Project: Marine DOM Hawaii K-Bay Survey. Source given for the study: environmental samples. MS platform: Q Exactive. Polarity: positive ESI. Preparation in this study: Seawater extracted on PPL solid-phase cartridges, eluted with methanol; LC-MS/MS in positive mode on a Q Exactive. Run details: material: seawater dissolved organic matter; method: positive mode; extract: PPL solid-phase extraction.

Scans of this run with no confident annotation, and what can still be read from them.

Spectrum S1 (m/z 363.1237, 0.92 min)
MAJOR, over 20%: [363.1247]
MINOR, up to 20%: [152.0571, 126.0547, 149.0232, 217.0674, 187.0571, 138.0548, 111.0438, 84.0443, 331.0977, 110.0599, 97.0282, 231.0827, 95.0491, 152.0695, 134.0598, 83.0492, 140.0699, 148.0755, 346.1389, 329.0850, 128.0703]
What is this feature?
By mass alone: 84.0443 C4H6NO+. No formula scored well. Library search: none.

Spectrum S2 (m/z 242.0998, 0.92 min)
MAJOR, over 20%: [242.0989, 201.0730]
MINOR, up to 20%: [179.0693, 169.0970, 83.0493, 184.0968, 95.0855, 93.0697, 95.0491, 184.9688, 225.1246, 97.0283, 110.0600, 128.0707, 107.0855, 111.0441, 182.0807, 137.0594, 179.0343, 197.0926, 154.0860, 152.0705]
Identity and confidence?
No formula scored well. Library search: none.

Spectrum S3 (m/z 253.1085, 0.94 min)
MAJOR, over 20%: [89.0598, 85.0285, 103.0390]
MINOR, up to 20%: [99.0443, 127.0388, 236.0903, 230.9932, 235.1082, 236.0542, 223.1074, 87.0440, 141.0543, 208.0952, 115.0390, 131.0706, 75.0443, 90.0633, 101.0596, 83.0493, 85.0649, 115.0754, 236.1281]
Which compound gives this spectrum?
By mass alone: 115.0390 C5H7O3+, 103.0390 C4H7O3+, 89.0598 C4H9O2+, 87.0440 C4H7O2+, 85.0285 C4H5O2+, 75.0443 C3H7O2+. No formula scored well. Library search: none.

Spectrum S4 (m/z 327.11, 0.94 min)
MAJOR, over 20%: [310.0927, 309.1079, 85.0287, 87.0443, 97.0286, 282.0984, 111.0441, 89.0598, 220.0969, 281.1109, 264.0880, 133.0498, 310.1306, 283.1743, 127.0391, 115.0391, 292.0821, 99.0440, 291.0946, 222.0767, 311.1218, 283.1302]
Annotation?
By mass alone: 115.0391 C5H7O3+, 89.0598 C4H9O2+, 87.0443 C4H7O2+, 85.0287 C4H5O2+. No formula scored well. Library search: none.

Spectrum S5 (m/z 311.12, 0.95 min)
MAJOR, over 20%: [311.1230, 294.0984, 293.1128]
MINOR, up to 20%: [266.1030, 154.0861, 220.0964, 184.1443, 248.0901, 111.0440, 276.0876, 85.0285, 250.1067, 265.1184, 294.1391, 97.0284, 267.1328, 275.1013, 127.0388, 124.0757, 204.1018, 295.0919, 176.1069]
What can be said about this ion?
By mass alone: 85.0285 C4H5O2+. No formula scored well. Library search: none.

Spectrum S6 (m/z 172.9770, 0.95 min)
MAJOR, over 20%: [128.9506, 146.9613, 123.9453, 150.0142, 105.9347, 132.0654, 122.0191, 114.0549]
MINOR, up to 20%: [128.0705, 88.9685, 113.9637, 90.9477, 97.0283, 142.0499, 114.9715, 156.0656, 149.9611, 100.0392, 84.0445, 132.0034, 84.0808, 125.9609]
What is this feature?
Reads as inorganic or metal-containing ion. Estimated probability 0.80.

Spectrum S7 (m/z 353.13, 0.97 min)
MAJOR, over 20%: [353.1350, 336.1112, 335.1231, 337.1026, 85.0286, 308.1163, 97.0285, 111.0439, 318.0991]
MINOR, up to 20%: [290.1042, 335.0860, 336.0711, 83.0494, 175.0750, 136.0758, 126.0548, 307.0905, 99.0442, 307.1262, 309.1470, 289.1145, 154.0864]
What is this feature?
By mass alone: 85.0286 C4H5O2+. No formula scored well. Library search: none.

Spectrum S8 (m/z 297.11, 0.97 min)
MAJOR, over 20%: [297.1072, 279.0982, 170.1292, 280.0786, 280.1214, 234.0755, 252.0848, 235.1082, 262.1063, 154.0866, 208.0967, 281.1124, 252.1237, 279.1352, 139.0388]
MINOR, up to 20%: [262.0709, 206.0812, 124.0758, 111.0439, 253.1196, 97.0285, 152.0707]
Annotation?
No formula scored well. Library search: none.

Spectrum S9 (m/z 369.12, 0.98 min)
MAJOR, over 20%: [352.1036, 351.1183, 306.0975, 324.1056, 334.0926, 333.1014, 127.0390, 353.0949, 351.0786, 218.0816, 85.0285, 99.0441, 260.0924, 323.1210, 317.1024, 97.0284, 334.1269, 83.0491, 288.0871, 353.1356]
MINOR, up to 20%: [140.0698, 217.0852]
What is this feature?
By mass alone: 85.0285 C4H5O2+. No formula scored well. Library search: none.

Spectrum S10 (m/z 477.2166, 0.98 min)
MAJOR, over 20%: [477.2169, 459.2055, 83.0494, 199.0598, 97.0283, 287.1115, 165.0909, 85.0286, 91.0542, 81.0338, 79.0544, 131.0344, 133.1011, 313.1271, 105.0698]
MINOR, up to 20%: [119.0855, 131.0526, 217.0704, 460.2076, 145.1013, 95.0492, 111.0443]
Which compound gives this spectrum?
By mass alone: 145.1013 C11H13+, 133.1011 C10H13+, 119.0855 C9H11+, 105.0698 C8H9+, 91.0542 C7H7+, 85.0286 C4H5O2+, 79.0544 C6H7+. No formula scored well. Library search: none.

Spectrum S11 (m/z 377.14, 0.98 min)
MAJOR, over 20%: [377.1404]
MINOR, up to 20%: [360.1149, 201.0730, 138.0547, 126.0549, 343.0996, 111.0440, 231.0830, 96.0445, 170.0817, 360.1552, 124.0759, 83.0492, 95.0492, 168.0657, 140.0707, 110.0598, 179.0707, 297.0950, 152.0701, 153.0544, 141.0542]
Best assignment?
No formula scored well. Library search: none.

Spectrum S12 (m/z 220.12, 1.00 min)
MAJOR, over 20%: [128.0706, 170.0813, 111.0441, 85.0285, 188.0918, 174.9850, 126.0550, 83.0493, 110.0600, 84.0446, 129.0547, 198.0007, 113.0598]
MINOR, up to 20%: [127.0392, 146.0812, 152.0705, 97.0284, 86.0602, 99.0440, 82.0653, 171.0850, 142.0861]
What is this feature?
By mass alone: 86.0602 C4H8NO+, 85.0285 C4H5O2+, 84.0446 C4H6NO+, 82.0653 C5H8N+. No formula scored well. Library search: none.

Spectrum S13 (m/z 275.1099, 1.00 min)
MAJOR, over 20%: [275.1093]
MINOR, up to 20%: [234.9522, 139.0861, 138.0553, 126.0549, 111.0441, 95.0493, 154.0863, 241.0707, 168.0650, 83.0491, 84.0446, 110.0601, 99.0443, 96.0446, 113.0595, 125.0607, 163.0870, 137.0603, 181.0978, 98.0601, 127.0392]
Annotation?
By mass alone: 125.0607 C7H9O2+, 84.0446 C4H6NO+. No formula scored well. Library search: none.

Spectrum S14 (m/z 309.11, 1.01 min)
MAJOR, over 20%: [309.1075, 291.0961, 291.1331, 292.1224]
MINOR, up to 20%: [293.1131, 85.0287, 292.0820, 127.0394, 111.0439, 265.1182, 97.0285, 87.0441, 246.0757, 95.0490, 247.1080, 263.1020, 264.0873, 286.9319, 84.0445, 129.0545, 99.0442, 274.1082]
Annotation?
By mass alone: 87.0441 C4H7O2+, 85.0287 C4H5O2+, 84.0445 C4H6NO+. No formula scored well. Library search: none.

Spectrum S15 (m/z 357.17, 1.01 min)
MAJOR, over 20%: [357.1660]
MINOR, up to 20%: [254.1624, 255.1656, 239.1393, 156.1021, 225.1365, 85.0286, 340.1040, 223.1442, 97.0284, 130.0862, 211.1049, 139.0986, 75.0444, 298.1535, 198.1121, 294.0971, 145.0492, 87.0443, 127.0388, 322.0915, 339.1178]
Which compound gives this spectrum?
By mass alone: 87.0443 C4H7O2+, 85.0286 C4H5O2+, 75.0444 C3H7O2+. No formula scored well. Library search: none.

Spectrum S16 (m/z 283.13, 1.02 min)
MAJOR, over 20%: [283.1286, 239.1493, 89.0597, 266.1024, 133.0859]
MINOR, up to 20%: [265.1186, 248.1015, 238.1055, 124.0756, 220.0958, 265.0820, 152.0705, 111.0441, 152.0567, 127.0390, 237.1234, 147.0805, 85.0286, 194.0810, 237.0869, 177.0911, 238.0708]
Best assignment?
By mass alone: 89.0597 C4H9O2+, 85.0286 C4H5O2+. No formula scored well. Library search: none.

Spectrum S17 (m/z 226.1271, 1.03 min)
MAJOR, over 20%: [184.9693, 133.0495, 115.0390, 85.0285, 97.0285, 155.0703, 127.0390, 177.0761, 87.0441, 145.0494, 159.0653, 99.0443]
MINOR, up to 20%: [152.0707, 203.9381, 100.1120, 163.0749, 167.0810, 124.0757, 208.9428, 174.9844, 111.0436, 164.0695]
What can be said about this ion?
By mass alone: 100.1120 C6H14N+. No formula scored well. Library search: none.

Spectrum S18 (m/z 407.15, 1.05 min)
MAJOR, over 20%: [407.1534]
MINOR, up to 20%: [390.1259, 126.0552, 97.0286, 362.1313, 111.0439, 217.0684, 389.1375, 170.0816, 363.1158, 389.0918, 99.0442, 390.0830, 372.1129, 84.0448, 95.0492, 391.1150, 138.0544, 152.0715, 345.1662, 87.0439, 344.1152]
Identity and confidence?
By mass alone: 152.0715 C8H10NO2+, 87.0439 C4H7O2+, 84.0448 C4H6NO+. No formula scored well. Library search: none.

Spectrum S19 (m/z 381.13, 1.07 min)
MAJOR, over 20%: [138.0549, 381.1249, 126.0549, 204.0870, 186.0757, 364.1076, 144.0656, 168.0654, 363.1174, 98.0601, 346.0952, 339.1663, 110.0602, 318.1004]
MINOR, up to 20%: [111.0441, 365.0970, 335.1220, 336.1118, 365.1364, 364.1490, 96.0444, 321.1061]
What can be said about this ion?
By mass alone: 144.0656 C6H10NO3+. No formula scored well. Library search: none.

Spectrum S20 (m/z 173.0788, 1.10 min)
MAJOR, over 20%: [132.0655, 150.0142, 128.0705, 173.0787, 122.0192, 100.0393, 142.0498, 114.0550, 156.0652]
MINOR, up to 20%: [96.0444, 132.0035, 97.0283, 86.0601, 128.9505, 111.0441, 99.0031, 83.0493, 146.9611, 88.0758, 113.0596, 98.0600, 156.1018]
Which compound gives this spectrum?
By mass alone: 142.0498 C6H8NO3+, 132.0655 C5H10NO3+, 114.0550 C5H8NO2+, 100.0393 C4H6NO2+. No formula scored well. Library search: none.

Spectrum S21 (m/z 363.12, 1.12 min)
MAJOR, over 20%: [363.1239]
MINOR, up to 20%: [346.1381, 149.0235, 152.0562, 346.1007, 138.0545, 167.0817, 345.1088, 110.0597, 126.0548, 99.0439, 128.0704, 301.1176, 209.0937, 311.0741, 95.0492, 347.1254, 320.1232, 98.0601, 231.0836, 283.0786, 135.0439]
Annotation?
No formula scored well. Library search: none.

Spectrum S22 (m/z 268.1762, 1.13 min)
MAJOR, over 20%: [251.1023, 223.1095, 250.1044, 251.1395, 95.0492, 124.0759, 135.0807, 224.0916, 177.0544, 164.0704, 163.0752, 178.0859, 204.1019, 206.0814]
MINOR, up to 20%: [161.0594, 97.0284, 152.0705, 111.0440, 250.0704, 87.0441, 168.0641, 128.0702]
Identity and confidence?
No formula scored well. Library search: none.
